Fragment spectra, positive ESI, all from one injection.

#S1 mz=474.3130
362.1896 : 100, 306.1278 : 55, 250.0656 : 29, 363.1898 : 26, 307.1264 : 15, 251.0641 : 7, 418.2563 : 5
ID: Assigned ions: 362.1896 C20H29NO3P+, 306.1278 C16H21NO3P+. Tentative composition C28H45NO3P+. Estimated probability 0.72. It comes off at 9.7 min.
Candidates for C28H44NO3P [M+H]+, with the chance of each: CC(C)(C)c1ccc(OP(N)(=O)Oc2ccc(C(C)(C)C)cc2C(C)(C)C)c(C(C)(C)C)c1 (in silico): 0.18; none of these: 0.82

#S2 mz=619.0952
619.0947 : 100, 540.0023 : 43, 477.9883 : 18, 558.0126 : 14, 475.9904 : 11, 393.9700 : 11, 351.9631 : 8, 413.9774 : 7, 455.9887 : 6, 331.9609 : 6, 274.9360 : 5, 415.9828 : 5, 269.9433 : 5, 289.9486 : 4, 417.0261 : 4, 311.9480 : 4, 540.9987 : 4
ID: Likely inorganic or metal-containing ion. This scan alone may not settle the call. Estimated probability 0.76. It comes off at 10.1 min.

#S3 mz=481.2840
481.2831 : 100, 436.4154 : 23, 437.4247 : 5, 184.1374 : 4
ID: Composition C28H43NaO3P+; not identified further. This ion alone may not settle the call. It comes off at 10.6 min.

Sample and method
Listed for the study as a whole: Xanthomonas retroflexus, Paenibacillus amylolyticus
Acquired on: microTOF LC
Sample metadata: extract: pooled methanol, butanol and ethyl acetate; time: 24 h; medium: 50% tryptic soy agar
Data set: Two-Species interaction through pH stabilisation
Tags: Metabolomics, Bacteria
